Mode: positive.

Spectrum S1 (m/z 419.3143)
- Main peaks, > 25 %: 149.0231 [C8H5O3+] 419.3130 [C26H43O4+ (precursor)]
- Other peaks, ≤ 25 %: 57.0732 71.0872 85.1036 121.0287 [C7H5O2+] 127.1471 [C9H19+] 153.0523 167.0349 [C8H7O4+] 270.9291 275.1651 [C17H23O3+] 293.1717 293.1848 300.9915 341.1800
Call: The ion is C26H43O4+. Likely class: Benzene and substituted derivatives. This scan alone may not settle the call. (p = 0.98). Retention time: 4.9 min.
Ranked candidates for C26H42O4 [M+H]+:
0.14 Diisononyl phthalate, CC(C)CCCCCCOC(=O)c1ccccc1C(=O)OCCCCCCC(C)C
0.04 Octyl decyl phthalate, CCCCCCCCCCOC(=O)c1ccccc1C(=O)OCCCCCCCC
0.03 Dinonyl phthalate, CCCCCCCCCOC(=O)c1ccccc1C(=O)OCCCCCCCCC
0.79 other

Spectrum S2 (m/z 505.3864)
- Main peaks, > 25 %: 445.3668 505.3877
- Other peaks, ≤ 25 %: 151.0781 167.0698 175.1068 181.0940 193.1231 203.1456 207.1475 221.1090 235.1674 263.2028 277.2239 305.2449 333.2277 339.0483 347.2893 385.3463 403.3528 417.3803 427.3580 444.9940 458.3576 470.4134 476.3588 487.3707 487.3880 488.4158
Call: Ion formula probably C31H53O5+. Retention time: 4.9 min.

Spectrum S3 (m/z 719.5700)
- Main peaks, > 25 %: 184.0735 [C5H15NO4P+] 719.5643 [C39H80N2O7P+ (precursor)]
- Other peaks, ≤ 25 %: 125.0027 185.0766 186.0767 363.3457 437.3092 465.3441 [C23H50N2O5P+] 659.3115 701.5591 [C39H78N2O6P+ (loss of H2O)] 701.5918 702.4332
Call: Likely formula C39H79N2O7P ([M+H]+, ion C39H80N2O7P+). (p = 0.90). Retention time: 5.0 min.

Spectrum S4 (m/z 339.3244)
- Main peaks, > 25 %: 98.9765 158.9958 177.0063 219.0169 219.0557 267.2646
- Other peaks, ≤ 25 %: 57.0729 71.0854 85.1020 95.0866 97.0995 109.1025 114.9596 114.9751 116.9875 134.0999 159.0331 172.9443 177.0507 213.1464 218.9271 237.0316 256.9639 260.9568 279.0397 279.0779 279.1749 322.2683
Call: Low-mass fragments fit 95.0866 C7H11+, 85.1020 C6H13+. Retention time: 5.0 min.

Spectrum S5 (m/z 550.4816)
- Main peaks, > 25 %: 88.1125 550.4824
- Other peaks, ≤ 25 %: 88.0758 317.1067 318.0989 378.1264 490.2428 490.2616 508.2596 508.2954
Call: Candidate ion formulas, none certain: C34H64NO4+, score 0.29. Low-mass fragments fit 88.1125 C5H14N+. Retention time: 5.0 min.

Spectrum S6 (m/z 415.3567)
- Main peaks, > 25 %: 151.0743 [C9H11O2+] 415.3573 [C28H47O2+ (precursor)]
- Other peaks, ≤ 25 %: 57.0723 123.0794 [C8H11O+] 145.1004 [C11H13+] 161.0916 163.0734 165.0891 177.0908 [C11H13O2+] 191.1044 205.1199 303.0941 313.2055 397.3051 397.3838
Call: The ion is C28H47O2+. This scan alone may not settle the call. (p = 0.95). Retention time: 5.0 min.
Ranked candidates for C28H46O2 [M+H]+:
0.13 CC(C)=CCCC(C)CCCC(C)CCCC1(C)CCc2cc(O)c(C)c(C)c2O1
0.07 CC(=CCCC(C)CCCC1(C)CCc2c(C)c(O)cc(C)c2O1)CCCC(C)C
0.05 CC(=CCC1=CC(=O)C(C)=C(C)C1=O)CCCC(C)CCCC(C)CCCC(C)C
0.75 other

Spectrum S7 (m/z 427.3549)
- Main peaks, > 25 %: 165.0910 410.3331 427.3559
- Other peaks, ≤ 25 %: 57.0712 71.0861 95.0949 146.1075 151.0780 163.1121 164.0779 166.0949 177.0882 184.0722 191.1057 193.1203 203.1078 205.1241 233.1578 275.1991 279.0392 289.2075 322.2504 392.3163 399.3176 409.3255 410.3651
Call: Ion formula probably C29H47O2+. This scan alone may not settle the call. Retention time: 5.0 min.

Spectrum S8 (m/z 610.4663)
- Main peaks, > 25 %: 165.0912 [C10H13O2+] 431.3885 [C29H51O2+]
- Other peaks, ≤ 25 %: 184.0757 221.0800 [C12H13O4+] 281.0462 285.0106 355.0711 400.9931 490.2575 593.4198 593.4473 608.4854
Call: Tentatively Cc1c(C)c2c(c(C)c1OC1OC(CO)C(O)C(O)C1O)CCC(C)(CCCC(C)CCCC(C)CCCC(C)C)O2 or a related isomer (C35H60O7, [M+NH4]+). Likely class: Prenol lipids. (p = 0.65). Retention time: 5.0 min.
Ranked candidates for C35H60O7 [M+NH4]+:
0.65 Cc1c(C)c2c(c(C)c1OC1OC(CO)C(O)C(O)C1O)CCC(C)(CCCC(C)CCCC(C)CCCC(C)C)O2
0.05 Cc1c(C)c2c(c(C)c1OC1OC(C(O)CO)C(O)C1O)CCC(C)(CCCC(C)CCCC(C)CCCC(C)C)O2
0.30 other

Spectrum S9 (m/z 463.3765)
- Main peaks, > 25 %: 445.3697 [C29H49O3+ (loss of H2O)] 463.3789 [C29H51O4+ (precursor)]
- Other peaks, ≤ 25 %: 69.0760 111.1166 [C8H15+] 127.0398 [C6H7O3+] 137.0601 [C8H9O2+] 139.0738 167.0696 [C9H11O3+] 177.0891 179.0725 203.1078 [C13H15O2+] 299.0633 326.0020 342.0168 342.9836 349.2912 [C26H37+] 375.2924 385.3437 [C27H45O+ (loss of C2H6O3)] 399.3571 403.3548 [C27H47O2+ (loss of C2H4O2)] 403.3679 417.3720 [C28H49O2+ (loss of CH2O2)] 427.3530 428.3617 [C29H48O2+•] 430.1009 445.3468 446.1173 446.3763 [C29H50O3+•]
Call: Likely formula C29H50O4 ([M+H]+, ion C29H51O4+). This scan alone may not settle the call. (p = 0.82). Retention time: 5.1 min.
Ranked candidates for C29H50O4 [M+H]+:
0.11 CC1=C(C)C(=O)C2(CCC(C)(O)CCCC(C)CCCC(C)CCCC(C)C)OC2(C)C1=O
0.10 Alpha-Tocospiro A, CC(=O)C1(O)C(C)=C(C)C(=O)C12CCC(C)(CCCC(C)CCCC(C)CCCC(C)C)O2
0.10 CC1=C(CCC(C)(O)CCCC(C)CCCC(C)CCCC(C)C)C(=O)C2(C)OC2(C)C1=O
0.05 CC(=O)C12OC(C)(CCCC(C)CCCC(C)CCCC(C)C)CCC1(O)C(=O)C(C)=C2C
0.03 CC1=C2CCC(C)(CCCC(C)CCCC(C)CCCC(C)C)OC23OC3(C)C(C)(O)C1=O
0.61 other

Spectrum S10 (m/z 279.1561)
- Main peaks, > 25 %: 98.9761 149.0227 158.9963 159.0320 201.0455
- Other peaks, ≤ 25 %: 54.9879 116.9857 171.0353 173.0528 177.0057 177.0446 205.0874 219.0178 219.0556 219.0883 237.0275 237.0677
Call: Likely calcium adduct ion: CaC10H27N2O4+. (p = 0.73). Retention time: 5.1 min.

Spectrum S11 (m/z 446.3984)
- Main peaks, > 25 %: 428.3885 [C29H50NO+ (loss of H2O)] 446.3961 [C29H52NO2+ (precursor)]
- Other peaks, ≤ 25 %: 139.0736 164.1053 165.0888 308.2990 418.3744 429.3743
Call: Ion formula probably C29H52NO2+. (p = 0.73). Retention time: 5.1 min.
Ranked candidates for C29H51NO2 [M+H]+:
0.10 Cc1c(C)c2c(c(C)c1NO)CCC(C)(CCCC(C)CCCC(C)CCCC(C)C)O2
0.04 Cc1c(N)c(C)c2c(c1CO)OC(C)(CCCC(C)CCCC(C)CCCC(C)C)CC2 (in silico)
0.86 other

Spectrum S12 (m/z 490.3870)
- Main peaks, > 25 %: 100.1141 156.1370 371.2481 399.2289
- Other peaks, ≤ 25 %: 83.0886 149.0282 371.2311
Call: The ion is C30H52NO4+. This scan alone may not settle the call. Retention time: 5.2 min.

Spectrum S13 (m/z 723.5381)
- Main peaks, > 25 %: 664.4655 [C36H68NNaO6P+ (loss of C3H9N)] 723.5392 [C39H77N2NaO6P+ (precursor)]
- Other peaks, ≤ 25 %: 540.4734 721.2153
Call: A weak lead: SM 34:2;O2, C39H77N2O6P, [M+Na]+. (p = 0.56). Retention time: 5.3 min.

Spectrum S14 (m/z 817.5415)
- Main peaks, > 25 %: 219.1733 [C15H23O+] 564.3418 [C33H46N3O5+] 817.5435 [C48H73N4O7+ (precursor)]
- Other peaks, ≤ 25 %: 163.1131 179.1054 217.1578 [C15H21O+] 260.1627 336.1909 346.1747 [C18H24N3O4+] 470.2239 508.2820 554.3541 576.2691 [C32H38N3O7+] 632.3305 [C36H46N3O7+] 660.4033 688.3929 [C40H54N3O7+] 726.4478 744.4556 [C44H62N3O7+ (loss of C4H11N)] 757.4839 758.4106 758.4366 772.5201 782.5092 [C48H68N3O6+ (loss of H2O + NH3)] 800.5093
Call: Likely formula C48H69N3O7 ([M+NH4]+, ion C48H73N4O7+). Likely class: Benzene and substituted derivatives. (p = 0.74). Retention time: 5.4 min.
Ranked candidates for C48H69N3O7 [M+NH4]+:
0.12 CC(C)(C)c1cc(Cn2c(=O)n(Cc3cc(C(C)(C)C)c(O)c(C(C)(C)C)c3)c(=O)n(C(O)c3cc(C(C)(C)C)c(O)c(C(C)(C)C)c3)c2=O)cc(C(C)(C)C)c1O (in silico)
0.04 CC(C)(C)c1cc(Cn2c(=O)n(Cc3cc(C(C)(C)C)c(O)c(C(C)(C)C)c3)c(=O)n(Cc3cc(C(C)(C)C)c(O)c(C(C)(C)CO)c3)c2=O)cc(C(C)(C)C)c1O (in silico)
0.84 other

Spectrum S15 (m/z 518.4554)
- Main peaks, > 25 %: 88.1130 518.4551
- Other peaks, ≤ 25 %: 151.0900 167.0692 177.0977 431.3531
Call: Candidate ion formulas, none certain: C33H60NO3+, score 0.72. Top candidate: [M+H]+ of C33H59NO3. Assuming C33H60NO3+: main product ions: 431.3531 C28H47O3+, 167.0692 C9H11O3+, 88.1130 C5H14N+. Retention time: 5.5 min.

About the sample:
Species: Homo sapiens
Material: plasma
Time: visit 4
Clinical group: metabolic syndrome
Title: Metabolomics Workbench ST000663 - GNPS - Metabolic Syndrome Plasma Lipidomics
